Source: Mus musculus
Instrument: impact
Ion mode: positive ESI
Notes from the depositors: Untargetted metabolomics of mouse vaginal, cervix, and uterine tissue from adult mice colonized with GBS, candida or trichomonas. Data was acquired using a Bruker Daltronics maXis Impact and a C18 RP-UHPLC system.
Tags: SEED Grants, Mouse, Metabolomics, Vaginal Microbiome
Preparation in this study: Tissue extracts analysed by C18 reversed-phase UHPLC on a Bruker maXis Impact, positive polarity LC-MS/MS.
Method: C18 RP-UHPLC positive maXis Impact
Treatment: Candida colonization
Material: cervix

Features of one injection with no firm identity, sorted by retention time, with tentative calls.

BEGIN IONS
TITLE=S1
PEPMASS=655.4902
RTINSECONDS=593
301.2108 1
319.2256 6
320.2313 1
337.2747 3 C21H37O3+
359.2591 1 C23H35O3+
375.2506 5 C21H36NaO4+
376.2526 1
652.4627 1
653.4677 4
655.4912 100 precursor
END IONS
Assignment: Likely formula C39H68O6 ([M+Na]+, ion C39H68NaO6+). Estimated probability 0.71.

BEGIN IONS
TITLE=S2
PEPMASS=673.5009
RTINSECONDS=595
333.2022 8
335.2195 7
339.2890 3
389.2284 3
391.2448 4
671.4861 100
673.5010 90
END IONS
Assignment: Best ion formula, uncertain: C39H70NaO7+. A better scan would help confirm this.

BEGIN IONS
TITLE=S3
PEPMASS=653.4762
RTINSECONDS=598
158.9653 2
226.9497 1
317.2083 12 C18H30NaO3+
318.2109 2
337.2719 2
373.2332 5 C21H34NaO4+
374.2370 1
650.4927 1
651.4568 2
653.4758 100 precursor
END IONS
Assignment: Best ion formula, uncertain: C39H66NaO6+. This ion alone may not settle the call. Estimated probability 0.79.

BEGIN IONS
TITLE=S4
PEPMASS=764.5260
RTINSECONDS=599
164.0091 28
184.0731 16
226.9502 17
337.2723 27 C21H37O3+
621.4854 30
623.5029 100 C41H67O4+
624.5078 46
625.5158 20 C41H69O4+
761.5076 19
762.5109 20
END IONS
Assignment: Best ion formula, uncertain: C43H75NO8P+. Estimated probability 0.84.

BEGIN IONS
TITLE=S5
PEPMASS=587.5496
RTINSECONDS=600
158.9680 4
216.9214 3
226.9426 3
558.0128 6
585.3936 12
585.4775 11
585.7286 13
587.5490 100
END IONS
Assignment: Best ion formula, uncertain: C36H72N2NaO2+. This ion alone may not settle the call.

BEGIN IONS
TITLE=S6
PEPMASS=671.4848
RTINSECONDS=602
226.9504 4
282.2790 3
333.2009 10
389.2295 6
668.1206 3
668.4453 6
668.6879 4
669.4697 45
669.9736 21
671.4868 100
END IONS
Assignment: Likely formula C39H68O7 ([M+Na]+, ion C39H68NaO7+).

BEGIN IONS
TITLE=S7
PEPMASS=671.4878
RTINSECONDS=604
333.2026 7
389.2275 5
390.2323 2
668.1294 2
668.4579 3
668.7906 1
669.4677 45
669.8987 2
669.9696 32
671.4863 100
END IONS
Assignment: Likely formula C39H68O7 ([M+Na]+, ion C39H68NaO7+).

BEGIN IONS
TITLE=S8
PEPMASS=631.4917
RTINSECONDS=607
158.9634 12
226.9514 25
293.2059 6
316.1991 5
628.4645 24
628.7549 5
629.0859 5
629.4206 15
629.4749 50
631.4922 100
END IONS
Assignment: Composition C37H68NaO6+; not identified further. A better scan would help confirm this.

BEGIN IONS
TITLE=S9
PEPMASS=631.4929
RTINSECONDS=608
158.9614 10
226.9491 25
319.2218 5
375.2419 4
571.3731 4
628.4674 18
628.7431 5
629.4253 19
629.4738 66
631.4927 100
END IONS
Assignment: Composition C37H68NaO6+; not identified further. A better scan would help confirm this.

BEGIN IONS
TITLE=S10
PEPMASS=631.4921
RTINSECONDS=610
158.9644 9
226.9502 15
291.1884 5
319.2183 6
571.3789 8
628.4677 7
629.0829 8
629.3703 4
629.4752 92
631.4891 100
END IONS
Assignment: Composition C37H68NaO6+; not identified further. A better scan would help confirm this.

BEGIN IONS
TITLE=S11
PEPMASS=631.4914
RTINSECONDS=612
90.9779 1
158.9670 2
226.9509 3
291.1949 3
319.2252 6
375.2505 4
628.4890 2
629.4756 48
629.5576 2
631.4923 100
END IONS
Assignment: Composition C37H68NaO6+; not identified further.

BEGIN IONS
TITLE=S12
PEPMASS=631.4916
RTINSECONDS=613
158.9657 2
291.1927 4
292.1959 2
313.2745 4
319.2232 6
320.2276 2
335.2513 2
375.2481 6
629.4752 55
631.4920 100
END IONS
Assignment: Composition C37H68NaO6+; not identified further. A better scan would help confirm this.

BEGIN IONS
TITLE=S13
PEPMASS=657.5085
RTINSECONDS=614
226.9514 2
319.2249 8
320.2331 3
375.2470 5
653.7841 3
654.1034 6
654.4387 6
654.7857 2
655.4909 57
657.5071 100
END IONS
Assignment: Composition C39H70NaO6+; not identified further.

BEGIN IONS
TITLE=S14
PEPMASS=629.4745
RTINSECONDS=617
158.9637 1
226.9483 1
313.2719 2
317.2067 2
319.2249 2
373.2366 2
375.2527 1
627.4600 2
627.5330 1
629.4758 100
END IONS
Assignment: Best ion formula, uncertain: C37H66NaO6+.

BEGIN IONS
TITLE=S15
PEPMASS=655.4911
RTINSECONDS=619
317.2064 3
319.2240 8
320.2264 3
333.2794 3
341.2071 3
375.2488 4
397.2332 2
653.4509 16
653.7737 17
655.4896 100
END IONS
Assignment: Best ion formula, uncertain: C39H68NaO6+. A better scan would help confirm this.

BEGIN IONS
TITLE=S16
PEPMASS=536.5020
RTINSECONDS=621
129.9895 3
250.2529 13 C17H32N+
251.2548 4
256.2647 3
262.2519 100 C18H32N+
263.2560 21
264.2650 8
280.2631 19 C18H34NO+
281.2671 3
518.4943 3
END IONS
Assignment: Tentatively the lipid Cer 34:2;O2 (C34H65NO3, [M+H]+). Estimated probability 0.54.

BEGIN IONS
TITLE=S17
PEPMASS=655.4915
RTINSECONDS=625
317.2082 12 C18H30NaO3+
318.2104 4
319.2192 3
320.2244 1
339.2868 2 C19H40NaO3+
373.2352 4 C21H34NaO4+
584.4975 1
652.4793 2
653.4526 2
655.4917 100 precursor
END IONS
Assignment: Best ion formula, uncertain: C39H68NaO6+.

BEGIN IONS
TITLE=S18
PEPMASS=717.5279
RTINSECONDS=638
184.0730 6
333.2061 12 C20H29O4+
335.2184 22 C18H32NaO4+
336.2155 7
383.3288 5
459.2712 5 C25H40NaO6+
461.2854 10 C25H42NaO6+
629.4757 8
715.5117 48
717.5255 100 precursor
END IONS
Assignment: Likely formula C41H74O8 ([M+Na]+, ion C41H74NaO8+). A better scan would help confirm this. Estimated probability 0.71.

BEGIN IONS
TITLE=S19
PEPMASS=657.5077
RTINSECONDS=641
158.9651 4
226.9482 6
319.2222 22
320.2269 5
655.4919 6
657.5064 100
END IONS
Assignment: Composition C39H70NaO6+; not identified further. A better scan would help confirm this.

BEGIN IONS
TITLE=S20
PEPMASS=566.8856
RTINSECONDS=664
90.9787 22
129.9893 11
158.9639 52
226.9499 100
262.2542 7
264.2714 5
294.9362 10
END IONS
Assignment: Likely inorganic or metal-containing ion. Estimated probability 0.80.

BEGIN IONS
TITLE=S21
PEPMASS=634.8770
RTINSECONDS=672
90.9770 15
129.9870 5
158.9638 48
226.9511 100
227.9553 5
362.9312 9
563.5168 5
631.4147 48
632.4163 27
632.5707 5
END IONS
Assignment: Likely inorganic or metal-containing ion. Estimated probability 0.65.

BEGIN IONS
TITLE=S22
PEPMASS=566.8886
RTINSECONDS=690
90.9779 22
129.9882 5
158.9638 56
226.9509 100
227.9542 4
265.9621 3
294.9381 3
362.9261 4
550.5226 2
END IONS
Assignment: Likely inorganic or metal-containing ion. Estimated probability 0.80.

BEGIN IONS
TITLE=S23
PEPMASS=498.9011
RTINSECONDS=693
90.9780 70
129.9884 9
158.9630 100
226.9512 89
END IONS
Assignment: Reads as salt cluster ion (C7H3O10F6Na6+). Estimated probability 0.96.

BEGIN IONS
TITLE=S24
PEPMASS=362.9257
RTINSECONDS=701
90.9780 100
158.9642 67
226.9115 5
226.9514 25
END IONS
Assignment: Likely inorganic or metal-containing ion. Estimated probability 0.80.

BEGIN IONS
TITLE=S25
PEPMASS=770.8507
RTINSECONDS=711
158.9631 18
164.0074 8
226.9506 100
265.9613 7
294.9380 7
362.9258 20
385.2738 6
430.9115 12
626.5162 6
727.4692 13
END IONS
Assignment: Reads as salt cluster ion (C11H7O18F6Na10+). A better scan would help confirm this. Estimated probability 0.88.

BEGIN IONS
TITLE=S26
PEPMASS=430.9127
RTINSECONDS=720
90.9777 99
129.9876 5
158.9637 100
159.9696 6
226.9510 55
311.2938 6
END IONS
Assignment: Likely inorganic or metal-containing ion. Estimated probability 0.80.

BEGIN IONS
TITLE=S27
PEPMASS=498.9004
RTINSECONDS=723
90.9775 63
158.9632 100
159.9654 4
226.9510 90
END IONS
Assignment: Reads as salt cluster ion (C7H3O10F6Na6+). Estimated probability 0.96.

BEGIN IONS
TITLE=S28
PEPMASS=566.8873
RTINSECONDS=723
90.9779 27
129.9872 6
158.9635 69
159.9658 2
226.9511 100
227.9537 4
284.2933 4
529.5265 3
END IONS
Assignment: Likely inorganic or metal-containing ion. Estimated probability 0.80.

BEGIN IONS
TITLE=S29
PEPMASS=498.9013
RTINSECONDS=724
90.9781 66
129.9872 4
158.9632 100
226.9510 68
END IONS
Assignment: Reads as salt cluster ion (C7H3O10F6Na6+). Estimated probability 0.96.

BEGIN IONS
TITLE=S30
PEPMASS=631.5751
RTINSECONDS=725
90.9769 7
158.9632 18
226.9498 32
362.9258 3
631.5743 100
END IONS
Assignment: Likely inorganic or metal-containing ion. Estimated probability 0.80.

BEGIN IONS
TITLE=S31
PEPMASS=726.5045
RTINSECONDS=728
86.0975 4
146.9818 39
184.0729 100
521.4576 14 C33H61O4+
522.4615 6
543.4377 21
544.4414 8
667.4304 25 C37H64O8P+
668.4373 10
726.5056 31 precursor
END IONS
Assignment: Tentatively the lipid PC 32:4 (C40H72NO8P, [M+H]+). A better scan would help confirm this. Estimated probability 0.58.

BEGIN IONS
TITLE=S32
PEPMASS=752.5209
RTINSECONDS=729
146.9815 100 C2H5NaO4P+
184.0725 12
385.2726 15
386.2766 14
547.4736 35 C35H63O4+
569.4540 63
570.4576 25
693.4470 56 C37H67NaO8P+
694.4490 24
752.5209 75 precursor
END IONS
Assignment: Likely formula C40H76NO8P ([M+Na]+, ion C40H76NNaO8P+). Likely class: Glycerophospholipids. Estimated probability 0.81.

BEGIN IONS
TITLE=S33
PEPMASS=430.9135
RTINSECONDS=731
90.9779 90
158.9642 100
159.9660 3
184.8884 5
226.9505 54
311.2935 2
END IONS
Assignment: Reads as salt cluster ion (C6H6O12Na7+). Estimated probability 0.84.

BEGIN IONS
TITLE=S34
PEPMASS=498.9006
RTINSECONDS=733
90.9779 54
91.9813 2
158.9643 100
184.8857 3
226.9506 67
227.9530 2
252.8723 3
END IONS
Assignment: Reads as salt cluster ion (C7H3O10F6Na6+). Estimated probability 0.96.
